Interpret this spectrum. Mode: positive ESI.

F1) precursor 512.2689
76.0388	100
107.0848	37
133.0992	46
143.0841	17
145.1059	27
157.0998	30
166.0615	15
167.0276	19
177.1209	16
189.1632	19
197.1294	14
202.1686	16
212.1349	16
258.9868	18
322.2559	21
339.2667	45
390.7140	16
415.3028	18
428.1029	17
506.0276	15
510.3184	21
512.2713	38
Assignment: Ion formula probably C26H42NO7S+. A better scan would help confirm this. Elutes at 5.6 min.

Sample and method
Organism: Homo sapiens
Acquired on: maXis 4G
Preparation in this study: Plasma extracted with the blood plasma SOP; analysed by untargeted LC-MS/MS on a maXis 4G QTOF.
Material: blood plasma
Clinical group: healthy
Title: Nobel twin study blood plasma
